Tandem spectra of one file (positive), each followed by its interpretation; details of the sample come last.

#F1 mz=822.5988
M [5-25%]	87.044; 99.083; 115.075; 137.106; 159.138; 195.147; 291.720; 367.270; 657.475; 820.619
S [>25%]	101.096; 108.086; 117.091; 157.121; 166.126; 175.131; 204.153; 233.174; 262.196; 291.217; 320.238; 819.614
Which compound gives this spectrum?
Ion formula probably C47H85NO8P+. A better scan would help confirm this. Elutes at 516 s.

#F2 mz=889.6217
W [<5%]	227.200 [C14H27O2+]; 228.204; 689.443 [C34H66NaO12+]; 885.668; 886.678
S [>25%]	889.622 [precursor]
What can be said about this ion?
[M+Na]+ of C46H90O14; a weak lead is CCCCCCCCCCCC(=O)OCCOCCOCCOCCOCCOCCOCCOCCOCCOCCOCCOC(=O)CCCCCCCCCCC or something close to it. Elutes at 517 s.
Chance of each structure for C46H90O14 [M+Na]+: CCCCCCCCCCCC(=O)OCCOCCOCCOCCOCCOCCOCCOCCOCCOCCOCCOC(=O)CCCCCCCCCCC (0.68); something else (0.32)

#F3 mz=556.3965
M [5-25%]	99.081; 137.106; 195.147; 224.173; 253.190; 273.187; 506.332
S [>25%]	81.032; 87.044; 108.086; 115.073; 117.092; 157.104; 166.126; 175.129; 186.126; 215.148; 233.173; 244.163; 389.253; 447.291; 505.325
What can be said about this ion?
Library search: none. No formula scored well. Fragments with one fitting formula: 117.092 C6H13O2+, 99.081 C6H11O+, 87.044 C4H7O2+. Elutes at 519 s.

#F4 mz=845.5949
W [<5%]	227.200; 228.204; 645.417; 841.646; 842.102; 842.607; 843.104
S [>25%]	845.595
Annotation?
Ion formula probably C44H86NaO13+. Another ion of the same compound would help confirm this. Elutes at 520 s.

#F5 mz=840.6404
W [<5%]	271.228; 273.186; 505.335; 563.373; 621.413; 646.428; 679.464; 737.497; 795.550
M [5-25%]	228.204; 645.417
S [>25%]	227.201 [C14H27O2+]; 840.643 [precursor]
What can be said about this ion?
[M+NH4]+ of C44H86O13; probably CCCCCCCCCCCC(=O)OCCOCCOCCOCCOCCOCCOCCOCCOCCOCCOC(=O)CCCCCCCCCCC or a near isomer. Elutes at 520 s.
Chance of each structure for C44H86O13 [M+NH4]+: CCCCCCCCCCCC(=O)OCCOCCOCCOCCOCCOCCOCCOCCOCCOCCOC(=O)CCCCCCCCCCC (0.77); something else (0.23)

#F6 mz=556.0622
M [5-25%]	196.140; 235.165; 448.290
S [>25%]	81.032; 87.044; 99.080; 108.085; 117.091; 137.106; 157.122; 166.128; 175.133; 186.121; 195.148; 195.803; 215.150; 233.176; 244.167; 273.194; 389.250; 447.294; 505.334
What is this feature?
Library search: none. No formula scored well. Fragments with one fitting formula: 117.091 C6H13O2+, 87.044 C4H7O2+. Elutes at 520 s.

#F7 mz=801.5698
W [<5%]	227.201 [C14H27O2+]; 228.205; 601.393 [C30H58NaO10+]; 602.401; 797.614; 798.618; 799.609
S [>25%]	801.570 [precursor]
What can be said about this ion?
C42H82NaO12+; most likely C42H82O12 as [M+Na]+. No structure assigned. Elutes at 522 s.
Chance of each structure for C42H82O12 [M+Na]+: CCCCCCCCCCCC(=O)OCCOCCOCCOCCOCCOCCOCCOCCOCCOC(=O)CCCCCCCCCCC (0.48); CCCCCCCCCCCC(=O)OCC(O)COCC(O)COCCCCCCOCC(O)COCC(O)COC(=O)CCCCCCCCCCC (in silico) (0.03); something else (0.49)

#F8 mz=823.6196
W [<5%]	99.080 [C6H11O+]; 166.128; 224.169; 291.720; 367.270; 425.310; 483.360; 599.431
M [5-25%]	87.043 [C4H7O2+]; 101.095 [C6H13O+]; 108.086; 115.075 [C6H11O2+]; 117.090 [C6H13O2+]; 137.106; 157.120; 175.132 [C9H19O3+]; 204.156; 228.203; 233.175 [C12H25O4+]; 262.196; 291.214
S [>25%]	227.200 [C14H27O2+]
Annotation?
Tentatively the lipid PS 37:0 (C43H84NO10P, [M+NH4]+). Elutes at 522 s.
